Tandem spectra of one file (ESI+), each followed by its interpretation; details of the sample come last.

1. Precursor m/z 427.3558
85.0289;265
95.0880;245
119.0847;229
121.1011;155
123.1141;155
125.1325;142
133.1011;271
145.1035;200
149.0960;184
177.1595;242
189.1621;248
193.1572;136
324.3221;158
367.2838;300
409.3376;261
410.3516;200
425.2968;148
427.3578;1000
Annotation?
Ion formula C29H47O2+; adduct and structure open. Retention 8.3 min.

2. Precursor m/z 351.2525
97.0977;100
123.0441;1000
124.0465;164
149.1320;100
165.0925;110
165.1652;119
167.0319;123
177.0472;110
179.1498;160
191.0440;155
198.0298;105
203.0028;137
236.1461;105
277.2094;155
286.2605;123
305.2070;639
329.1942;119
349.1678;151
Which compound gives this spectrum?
Likely formula C21H34O4 ([M+H]+, ion C21H35O4+). Some main peaks are unassigned, so the spectrum may be mixed. Retention 8.3 min.

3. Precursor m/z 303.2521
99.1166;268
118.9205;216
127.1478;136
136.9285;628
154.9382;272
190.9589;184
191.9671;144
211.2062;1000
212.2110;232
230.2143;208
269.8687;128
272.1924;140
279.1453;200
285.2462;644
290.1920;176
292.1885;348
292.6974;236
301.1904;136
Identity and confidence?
Best ion formula, uncertain: C17H35O4+. Some main peaks are unassigned, so the spectrum may be mixed. Retention 8.3 min.

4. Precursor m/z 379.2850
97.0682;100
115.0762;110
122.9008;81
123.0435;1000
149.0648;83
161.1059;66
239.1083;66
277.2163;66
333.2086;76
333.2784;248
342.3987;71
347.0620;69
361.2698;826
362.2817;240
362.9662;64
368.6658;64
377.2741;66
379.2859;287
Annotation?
Best ion formula, uncertain: C23H39O4+. This scan alone may not settle the call. Retention 8.4 min.

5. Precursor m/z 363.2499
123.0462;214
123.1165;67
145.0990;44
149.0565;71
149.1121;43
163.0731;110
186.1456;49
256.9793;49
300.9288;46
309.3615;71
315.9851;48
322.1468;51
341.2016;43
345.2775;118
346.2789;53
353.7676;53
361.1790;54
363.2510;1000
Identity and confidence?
Best ion formula, uncertain: C20H36NaO4+. Retention 8.4 min.

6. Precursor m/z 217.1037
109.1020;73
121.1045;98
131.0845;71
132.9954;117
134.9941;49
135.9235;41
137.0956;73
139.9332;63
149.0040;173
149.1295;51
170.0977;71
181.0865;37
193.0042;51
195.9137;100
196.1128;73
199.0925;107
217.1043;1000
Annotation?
Mass differences fit H2O to 199.0925. Fragments with one fitting formula: 131.0845 C10H11+. Retention 8.4 min.

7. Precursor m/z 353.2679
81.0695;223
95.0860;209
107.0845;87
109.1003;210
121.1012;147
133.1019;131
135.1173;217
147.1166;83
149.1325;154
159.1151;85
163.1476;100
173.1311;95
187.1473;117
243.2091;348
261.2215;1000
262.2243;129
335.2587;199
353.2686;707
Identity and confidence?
Ion formula C21H37O4+; adduct and structure open. Retention 8.4 min.
Annotated peaks: 81.0695 C6H9+; 95.0860 C7H11+; 107.0845 C8H11+; 109.1003 C8H13+; 121.1012 C9H13+; 135.1173 C10H15+; 147.1166 C11H15+; 149.1325 C11H17+; 163.1476 C12H19+; 173.1311 C13H17+; 187.1473 C14H19+; 243.2091 C18H27+; 353.2686 C21H37O4+ (precursor)

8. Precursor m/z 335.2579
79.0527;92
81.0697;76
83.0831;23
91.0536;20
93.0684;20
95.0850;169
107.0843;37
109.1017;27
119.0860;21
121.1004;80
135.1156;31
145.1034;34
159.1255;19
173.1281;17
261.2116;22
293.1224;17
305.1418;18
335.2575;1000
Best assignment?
Ion formula C21H35O3+; adduct and structure open. This scan alone may not settle the call. Retention 8.4 min.
Annotated peaks: 81.0697 C6H9+; 91.0536 C7H7+; 95.0850 C7H11+; 107.0843 C8H11+; 109.1017 C8H13+; 119.0860 C9H11+; 121.1004 C9H13+; 135.1156 C10H15+; 335.2575 C21H35O3+ (precursor)
Structure candidates for C21H34O3 [M+H]+, most likely first: 14% C=C1CCC2C(CCC3C(C)(C(=O)OC)CCCC23C)C1CCO; 4% oxiran-2-ylmethyl (9Z,12Z,15Z)-octadeca-9,12,15-trienoate, CCC=CCC=CCC=CCCCCCCCC(=O)OCC1CO1; 82% none of these

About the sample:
Sample origin: Mus musculus
Mass spectrometer: maXis
Study: CalTech murine model autism study
Accession: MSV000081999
